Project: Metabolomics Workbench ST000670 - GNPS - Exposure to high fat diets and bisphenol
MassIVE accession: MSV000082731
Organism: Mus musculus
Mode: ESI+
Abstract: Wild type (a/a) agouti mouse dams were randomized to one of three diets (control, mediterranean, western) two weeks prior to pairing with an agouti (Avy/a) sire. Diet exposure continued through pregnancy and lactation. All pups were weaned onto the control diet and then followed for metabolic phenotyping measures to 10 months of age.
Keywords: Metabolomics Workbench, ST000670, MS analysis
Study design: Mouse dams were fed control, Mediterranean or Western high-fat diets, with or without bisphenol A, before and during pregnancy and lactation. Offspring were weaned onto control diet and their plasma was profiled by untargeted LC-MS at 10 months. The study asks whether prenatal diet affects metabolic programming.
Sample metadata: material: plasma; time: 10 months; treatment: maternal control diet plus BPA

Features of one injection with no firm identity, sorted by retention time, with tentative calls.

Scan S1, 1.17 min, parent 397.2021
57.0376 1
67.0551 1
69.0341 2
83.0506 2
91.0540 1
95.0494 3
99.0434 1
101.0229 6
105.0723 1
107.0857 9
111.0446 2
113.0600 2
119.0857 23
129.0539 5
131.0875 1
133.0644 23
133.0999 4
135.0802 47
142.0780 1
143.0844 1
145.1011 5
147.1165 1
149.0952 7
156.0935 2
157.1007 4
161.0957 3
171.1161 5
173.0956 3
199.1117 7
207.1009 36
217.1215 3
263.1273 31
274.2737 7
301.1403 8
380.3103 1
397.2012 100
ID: Best ion formula, uncertain: C24H29O5+. (p = 0.58).
Peaks: 95.0494 C6H7O+ | 101.0229 C4H5O3+ | 107.0857 C8H11+ | 111.0446 C6H7O2+ | 119.0857 C9H11+ | 129.0539 C6H9O3+ | 133.0644 C9H9O+ | 135.0802 C9H11O+ | 145.1011 C11H13+ | 149.0952 C10H13O+ | 157.1007 C12H13+ | 161.0957 C11H13O+ | 171.1161 C13H15+ | 173.0956 C12H13O+ | 199.1117 C14H15O+ (loss of C10H14O4) | 207.1009 C12H15O3+ (loss of C12H14O2) | 217.1215 C14H17O2+ (loss of C10H12O3) | 263.1273 C15H19O4+ (loss of C9H10O) | 397.2012 precursor
Chance of each structure for C24H30O6 [M+H-H2O]+: Dimethyldibenzylidene sorbitol, Cc1ccc(C2OC3COC(c4ccc(C)c(C)c4)OC3C(C(O)CO)O2)cc1C 0.10 | Cc1cc(C)cc(C2OC3COC(c4cc(C)cc(C)c4)OC3C(C(O)CO)O2)c1 0.03 | other 0.87

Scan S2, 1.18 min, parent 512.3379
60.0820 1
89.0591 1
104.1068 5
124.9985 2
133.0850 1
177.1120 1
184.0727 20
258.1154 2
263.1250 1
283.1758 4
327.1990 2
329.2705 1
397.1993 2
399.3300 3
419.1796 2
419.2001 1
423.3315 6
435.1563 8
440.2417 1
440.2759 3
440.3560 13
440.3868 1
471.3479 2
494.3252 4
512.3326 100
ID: Best ion formula, uncertain: C24H51NO8P+. A better scan would help confirm this.

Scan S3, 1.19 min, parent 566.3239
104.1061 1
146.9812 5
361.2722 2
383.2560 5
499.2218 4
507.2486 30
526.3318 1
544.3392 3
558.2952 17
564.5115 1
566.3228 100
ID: Likely formula C28H50NO7P ([M+Na]+, ion C28H50NNaO7P+). Likely class: Glycerophospholipids. (p = 0.98).
Peaks: 146.9812 C2H5NaO4P+ | 507.2486 C25H41NaO7P+ (loss of C3H9N) | 566.3228 precursor

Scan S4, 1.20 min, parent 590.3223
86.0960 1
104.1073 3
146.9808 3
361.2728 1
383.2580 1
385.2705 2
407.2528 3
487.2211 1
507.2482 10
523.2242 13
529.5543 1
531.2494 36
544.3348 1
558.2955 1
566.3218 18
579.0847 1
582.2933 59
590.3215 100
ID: Best ion formula, uncertain: C30H50NNaO7P+.

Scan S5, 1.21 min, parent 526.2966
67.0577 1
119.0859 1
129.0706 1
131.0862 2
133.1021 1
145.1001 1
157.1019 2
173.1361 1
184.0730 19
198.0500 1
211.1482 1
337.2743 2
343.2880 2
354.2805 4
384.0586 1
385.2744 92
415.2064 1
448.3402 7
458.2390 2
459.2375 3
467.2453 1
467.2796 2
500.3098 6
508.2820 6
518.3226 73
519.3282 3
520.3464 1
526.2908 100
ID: Best ion formula, uncertain: C27H45NO7P+. Likely class: Glycerophospholipids. (p = 0.56).
Peaks: 184.0730 C5H15NO4P+ | 385.2744 C25H37O3+ (loss of C2H8NO4P) | 508.2820 C27H43NO6P+ (loss of H2O) | 526.2908 precursor

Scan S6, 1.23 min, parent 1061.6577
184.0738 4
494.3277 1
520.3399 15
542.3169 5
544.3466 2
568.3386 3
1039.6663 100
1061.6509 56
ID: Best ion formula, uncertain: C52H100N2NaO14P2+. This ion alone may not settle the call. Some main peaks are unassigned, so the spectrum may be mixed.

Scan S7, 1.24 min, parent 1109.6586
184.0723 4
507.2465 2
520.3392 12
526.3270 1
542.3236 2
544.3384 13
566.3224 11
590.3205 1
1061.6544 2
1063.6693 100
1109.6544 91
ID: Best ion formula, uncertain: C56H100N2NaO14P2+. This ion alone may not settle the call.

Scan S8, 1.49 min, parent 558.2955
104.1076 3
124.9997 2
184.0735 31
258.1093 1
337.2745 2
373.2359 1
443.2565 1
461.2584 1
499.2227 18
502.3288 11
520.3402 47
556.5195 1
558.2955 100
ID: The ion is C26H50KNO7P+. Likely class: Glycerophospholipids. This ion alone may not settle the call. (p = 0.93).
Peaks: 104.1076 C5H14NO+ | 337.2745 C21H37O3+ | 499.2227 C23H41KO7P+ (loss of C3H9N) | 502.3288 C26H49NO6P+ (loss of HKO) | 558.2955 precursor

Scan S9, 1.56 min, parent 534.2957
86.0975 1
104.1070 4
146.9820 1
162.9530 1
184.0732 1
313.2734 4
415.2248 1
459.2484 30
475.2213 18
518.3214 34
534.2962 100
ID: Best ion formula, uncertain: C24H50KNO7P+. A better scan would help confirm this.

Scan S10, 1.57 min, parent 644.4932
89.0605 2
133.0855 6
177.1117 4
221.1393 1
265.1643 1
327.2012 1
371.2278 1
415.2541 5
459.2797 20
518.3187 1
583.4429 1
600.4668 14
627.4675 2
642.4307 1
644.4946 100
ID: Likely formula C32H66O11 ([M+NH4]+, ion C32H70NO11+). (p = 0.80).
Peaks: 89.0605 C4H9O2+ | 133.0855 C6H13O3+ | 177.1117 C8H17O4+ | 221.1393 C10H21O5+ | 371.2278 C16H35O9+ | 415.2541 C18H39O10+ | 459.2797 C20H43O11+ (loss of C12H27N) | 627.4675 C32H67O11+ (loss of NH3) | 644.4946 precursor
Chance of each structure for C32H66O11 [M+NH4]+: CCCCCCCCCCCCOCCOCCOCCOCCOCCOCCOCCOCCOCCOCCO 0.49 | other 0.51

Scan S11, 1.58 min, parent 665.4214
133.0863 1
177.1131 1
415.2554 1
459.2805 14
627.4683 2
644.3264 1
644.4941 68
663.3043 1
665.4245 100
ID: Best ion formula, uncertain: C32H66KO11+. This ion alone may not settle the call.

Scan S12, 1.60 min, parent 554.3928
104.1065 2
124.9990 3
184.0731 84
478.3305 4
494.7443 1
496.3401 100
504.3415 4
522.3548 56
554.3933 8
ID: Best ion formula, uncertain: C26H57N3O7P+. A better scan would help confirm this. (p = 0.71).
Peaks: 478.3305 C24H49NO6P+ (loss of C2H8N2O) | 496.3401 C24H51NO7P+ (loss of C2H6N2) | 554.3933 precursor

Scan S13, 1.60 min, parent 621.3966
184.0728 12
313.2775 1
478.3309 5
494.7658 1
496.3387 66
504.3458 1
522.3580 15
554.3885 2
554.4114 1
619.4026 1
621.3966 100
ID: Best ion formula, uncertain: C30H62KO10+. This ion alone may not settle the call.

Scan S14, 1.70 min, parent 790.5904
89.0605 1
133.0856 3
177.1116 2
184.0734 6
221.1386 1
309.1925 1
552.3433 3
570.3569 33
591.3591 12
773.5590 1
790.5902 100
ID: Best ion formula, uncertain: C39H84NO14+. The call may need more than this one scan.

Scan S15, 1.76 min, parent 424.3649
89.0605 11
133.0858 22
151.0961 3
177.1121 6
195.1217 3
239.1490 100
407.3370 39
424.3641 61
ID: Likely Laureth-5, CCCCCCCCCCCCOCCOCCOCCOCCOCCO or a close isomer (C22H46O6, [M+NH4]+). Likely class: Organooxygen compounds. (p = 0.78).
Peaks: 239.1490 C10H23O6+ (loss of C12H27N) | 407.3370 C22H47O6+ (loss of NH3) | 424.3641 precursor
Chance of each structure for C22H46O6 [M+NH4]+: Laureth-5, CCCCCCCCCCCCOCCOCCOCCOCCOCCO 0.78 | CCCCCCCCCCC(C)OCCOCCOCCOCCOCCO 0.04 | other 0.18
